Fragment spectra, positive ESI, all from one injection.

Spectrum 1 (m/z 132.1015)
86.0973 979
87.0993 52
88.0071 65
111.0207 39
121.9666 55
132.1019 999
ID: Likely Leucine, CC(C)CC(N)C(=O)O or a close isomer (C6H13NO2, [M+H]+). (p = 0.71). Observed at 12.7 min.
Structure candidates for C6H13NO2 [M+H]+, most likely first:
- Leucine, CC(C)CC(N)C(=O)O, p=0.71
- Isoleucine, CCC(C)C(N)C(=O)O, p=0.05
- none of these, p=0.24
Peak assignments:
- 132.1019 C6H14NO2+ precursor
- 86.0973 C5H12N+

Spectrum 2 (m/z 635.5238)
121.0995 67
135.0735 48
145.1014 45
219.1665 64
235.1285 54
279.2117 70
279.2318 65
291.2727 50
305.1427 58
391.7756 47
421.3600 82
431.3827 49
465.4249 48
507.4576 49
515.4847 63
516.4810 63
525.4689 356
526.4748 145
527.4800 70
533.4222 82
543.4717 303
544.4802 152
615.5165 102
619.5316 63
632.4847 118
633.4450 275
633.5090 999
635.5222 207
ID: Ion formula probably C39H71O6+. A better scan would help confirm this. Observed at 12.7 min.

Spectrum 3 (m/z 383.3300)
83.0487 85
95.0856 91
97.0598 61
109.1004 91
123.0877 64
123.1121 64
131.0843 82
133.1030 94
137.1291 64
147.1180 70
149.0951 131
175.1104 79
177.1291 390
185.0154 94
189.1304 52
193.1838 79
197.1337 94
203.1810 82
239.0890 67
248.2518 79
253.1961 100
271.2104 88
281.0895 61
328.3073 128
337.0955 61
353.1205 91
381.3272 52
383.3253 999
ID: Ion formula probably C27H43O+. A better scan would help confirm this. Observed at 12.8 min.

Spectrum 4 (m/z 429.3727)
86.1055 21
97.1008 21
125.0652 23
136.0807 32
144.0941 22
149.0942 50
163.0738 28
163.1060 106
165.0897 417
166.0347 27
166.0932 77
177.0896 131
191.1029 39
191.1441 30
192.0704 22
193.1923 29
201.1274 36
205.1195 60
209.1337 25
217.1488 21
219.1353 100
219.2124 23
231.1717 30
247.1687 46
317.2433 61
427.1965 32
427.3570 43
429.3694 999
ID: Ion formula probably C29H49O2+. (p = 0.83). Observed at 12.7 min.
Peak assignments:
- 429.3694 C29H49O2+ precursor
- 317.2433 C21H33O2+
- 247.1687 C16H23O2+
- 231.1717 C16H23O+
- 219.1353 C14H19O2+
- 205.1195 C13H17O2+
- 201.1274 C14H17O+
- 193.1923 C14H25+
- 177.0896 C11H13O2+
- 165.0897 C10H13O2+
- 163.0738 C10H11O2+
- 149.0942 C10H13O+
- 97.1008 C7H13+

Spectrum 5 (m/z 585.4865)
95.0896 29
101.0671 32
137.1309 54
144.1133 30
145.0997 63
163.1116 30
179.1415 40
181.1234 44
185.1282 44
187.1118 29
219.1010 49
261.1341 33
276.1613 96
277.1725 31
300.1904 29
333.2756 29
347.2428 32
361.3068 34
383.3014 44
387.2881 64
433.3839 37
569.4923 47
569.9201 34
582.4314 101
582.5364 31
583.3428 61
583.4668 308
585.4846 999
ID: Ion formula probably C38H65O4+. A better scan would help confirm this. Observed at 12.8 min.

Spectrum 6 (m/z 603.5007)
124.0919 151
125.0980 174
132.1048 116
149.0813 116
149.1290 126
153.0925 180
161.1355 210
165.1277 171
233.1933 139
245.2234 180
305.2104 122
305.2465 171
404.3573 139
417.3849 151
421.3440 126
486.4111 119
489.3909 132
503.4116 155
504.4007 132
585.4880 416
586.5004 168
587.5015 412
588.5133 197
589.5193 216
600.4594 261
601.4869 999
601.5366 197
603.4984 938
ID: Ion formula probably C38H67O5+. A better scan would help confirm this. Observed at 12.8 min.

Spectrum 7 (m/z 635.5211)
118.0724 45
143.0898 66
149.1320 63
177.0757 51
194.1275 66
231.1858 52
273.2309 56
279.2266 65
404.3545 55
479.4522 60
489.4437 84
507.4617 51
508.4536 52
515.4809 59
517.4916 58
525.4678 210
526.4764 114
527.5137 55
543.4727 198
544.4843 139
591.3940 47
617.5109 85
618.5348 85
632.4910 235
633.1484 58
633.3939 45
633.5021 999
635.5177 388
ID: Ion formula probably C39H71O6+. A better scan would help confirm this. Observed at 12.7 min.

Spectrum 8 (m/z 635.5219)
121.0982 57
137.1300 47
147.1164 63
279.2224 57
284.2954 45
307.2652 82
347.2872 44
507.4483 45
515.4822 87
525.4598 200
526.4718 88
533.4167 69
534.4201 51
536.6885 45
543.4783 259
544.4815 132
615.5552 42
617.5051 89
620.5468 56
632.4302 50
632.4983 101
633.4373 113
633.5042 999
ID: Ion formula probably C39H71O6+. Observed at 12.8 min.

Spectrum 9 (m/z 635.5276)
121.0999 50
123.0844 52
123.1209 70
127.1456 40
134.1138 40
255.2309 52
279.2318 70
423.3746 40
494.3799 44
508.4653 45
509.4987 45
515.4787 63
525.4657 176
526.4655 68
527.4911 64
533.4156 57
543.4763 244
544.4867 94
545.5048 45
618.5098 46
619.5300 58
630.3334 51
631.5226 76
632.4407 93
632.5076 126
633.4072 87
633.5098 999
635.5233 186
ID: Ion formula probably C39H71O6+. A better scan would help confirm this. Observed at 12.8 min.

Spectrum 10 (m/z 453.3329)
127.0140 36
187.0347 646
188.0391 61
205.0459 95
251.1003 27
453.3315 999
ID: Ion formula probably C28H46NaO3+. (p = 0.58). Observed at 12.8 min.
Structure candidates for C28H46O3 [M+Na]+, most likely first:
- Cc1c(O)cc2c(c1C=O)OC(C)(CCCC(C)CCCC(C)CCCC(C)C)CC2, p=0.11
- Cc1cc(O)c(C=O)c2c1OC(C)(CCCC(C)CCCC(C)CCCC(C)C)CC2, p=0.10
- CC(=O)c1c(O)ccc2c1OC(C)(CCCC(C)CCCC(C)CCCC(C)C)CC2, p=0.06
- CC(=O)c1cc2c(cc1O)OC(C)(CCCC(C)CCCC(C)CCCC(C)C)CC2, p=0.04
- none of these, p=0.69
Peak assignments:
- 453.3315 C28H46NaO3+ precursor
- 187.0347 C9H8NaO3+
- 127.0140 C7H4NaO+

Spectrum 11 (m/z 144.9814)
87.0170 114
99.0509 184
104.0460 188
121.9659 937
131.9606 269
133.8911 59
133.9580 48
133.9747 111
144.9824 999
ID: Ion formula probably C2H7ClO3P+. A better scan would help confirm this. Some main peaks are unassigned, so the spectrum may be mixed. Observed at 12.7 min.

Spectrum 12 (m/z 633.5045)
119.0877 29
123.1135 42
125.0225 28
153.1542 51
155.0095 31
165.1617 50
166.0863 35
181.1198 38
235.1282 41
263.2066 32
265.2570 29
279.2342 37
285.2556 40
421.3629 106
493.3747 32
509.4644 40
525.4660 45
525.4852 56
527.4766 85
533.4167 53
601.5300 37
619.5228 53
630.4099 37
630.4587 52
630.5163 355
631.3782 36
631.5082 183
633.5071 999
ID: Ion formula probably C37H70NaO6+. This ion alone may not settle the call. Observed at 12.9 min.

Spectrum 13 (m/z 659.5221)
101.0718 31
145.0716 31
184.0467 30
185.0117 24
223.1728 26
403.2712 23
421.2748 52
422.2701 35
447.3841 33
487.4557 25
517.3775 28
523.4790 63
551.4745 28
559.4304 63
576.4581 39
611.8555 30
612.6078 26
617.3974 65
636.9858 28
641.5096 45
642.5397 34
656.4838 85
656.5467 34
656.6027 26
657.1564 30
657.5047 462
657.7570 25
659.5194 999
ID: Fragments with one fitting formula: 101.0718 C4H9N2O+. Formula candidates: C36H71N2O8+ (64% of fragment height). Observed at 12.8 min.

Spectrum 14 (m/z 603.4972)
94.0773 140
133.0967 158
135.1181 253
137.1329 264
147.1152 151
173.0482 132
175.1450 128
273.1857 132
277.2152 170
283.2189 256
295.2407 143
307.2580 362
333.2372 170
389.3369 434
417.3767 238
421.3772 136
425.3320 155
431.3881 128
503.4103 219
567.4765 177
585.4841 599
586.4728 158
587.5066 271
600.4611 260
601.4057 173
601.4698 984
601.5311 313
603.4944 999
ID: Ion formula probably C38H67O5+. Observed at 12.7 min.

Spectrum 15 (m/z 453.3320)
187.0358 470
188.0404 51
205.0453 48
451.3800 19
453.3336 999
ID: Ion formula probably C30H45O3+. A better scan would help confirm this. (p = 0.75). Observed at 12.9 min.
Peak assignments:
- 453.3336 C30H45O3+ precursor
- 187.0358 C11H7O3+

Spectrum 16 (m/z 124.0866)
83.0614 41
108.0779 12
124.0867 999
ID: Ion formula C6H10N3+; adduct and structure open. A better scan would help confirm this. (p = 0.98). Observed at 12.8 min.
Peak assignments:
- 124.0867 C6H10N3+ precursor
- 83.0614 C4H7N2+

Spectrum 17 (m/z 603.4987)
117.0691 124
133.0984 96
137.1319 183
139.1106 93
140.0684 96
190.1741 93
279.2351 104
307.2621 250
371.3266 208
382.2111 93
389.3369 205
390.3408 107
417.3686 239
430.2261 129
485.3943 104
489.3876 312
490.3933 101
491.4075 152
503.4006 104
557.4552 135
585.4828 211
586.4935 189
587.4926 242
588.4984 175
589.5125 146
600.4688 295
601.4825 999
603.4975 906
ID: Ion formula probably C38H67O5+. A better scan would help confirm this. Observed at 12.7 min.

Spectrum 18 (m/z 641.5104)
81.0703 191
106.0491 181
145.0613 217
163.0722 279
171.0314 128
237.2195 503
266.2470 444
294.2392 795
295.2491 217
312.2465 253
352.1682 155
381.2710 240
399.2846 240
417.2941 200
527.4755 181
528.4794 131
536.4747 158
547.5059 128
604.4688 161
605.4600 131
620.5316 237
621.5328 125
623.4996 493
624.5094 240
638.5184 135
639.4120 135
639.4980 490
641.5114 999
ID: C36H69N2O7+; most likely C36H68N2O7 as [M+H]+. No structure assigned. A better scan would help confirm this. (p = 0.72). Observed at 12.8 min.
Structure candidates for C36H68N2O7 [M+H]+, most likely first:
- CC(C)CCCCCCCCCCCC(=O)OC(CCCCCCCCCCC(C)C)CC(=O)NCC(=O)NC(CO)C(=O)O, p=0.24
- Topostin D (D640), CCCCCCCCCCCCCC(CC(=O)NCC(=O)NC(CO)C(=O)O)OC(=O)CCCCCCCCCCCC(C)C, p=0.12
- NAGlySer 15:0/16:0, CCCCCCCCCCCCCCC(=O)OC(CCCCCCCC)CCCCCCC(=O)NCC(=O)NC(CO)C(=O)O, p=0.07
- none of these, p=0.57
Peak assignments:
- 641.5114 C36H69N2O7+ precursor
- 623.4996 C36H67N2O6+
- 528.4794 C35H62NO2+
- 527.4755 C31H63N2O4+
- 417.2941 C21H41N2O6+
- 399.2846 C21H39N2O5+
- 381.2710 C21H37N2O4+
- 294.2392 C18H32NO2+
- 266.2470 C17H32NO+
- 237.2195 C16H29O+
- 145.0613 C5H9N2O3+
- 106.0491 C3H8NO3+
- 81.0703 C6H9+

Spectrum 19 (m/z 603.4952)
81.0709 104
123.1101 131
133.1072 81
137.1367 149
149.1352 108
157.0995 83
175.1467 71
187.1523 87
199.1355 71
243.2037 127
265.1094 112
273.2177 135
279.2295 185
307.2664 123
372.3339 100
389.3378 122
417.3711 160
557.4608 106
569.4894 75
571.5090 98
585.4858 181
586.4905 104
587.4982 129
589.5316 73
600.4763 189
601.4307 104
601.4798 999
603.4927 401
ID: Ion formula probably C38H67O5+. Observed at 12.7 min.

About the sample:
Source: Mus musculus
MS platform: maXis
Sample: material: feces; method: reverse phase C18, ESI positive, maXis Impact HD; extract: ethanol-water (9:1); treatment: high-fat diet; strain: FVB; health: FVB, NASH driven HCC, no IgA; time: 5 months; antibiotics: none; genotype: Iga knockout
Data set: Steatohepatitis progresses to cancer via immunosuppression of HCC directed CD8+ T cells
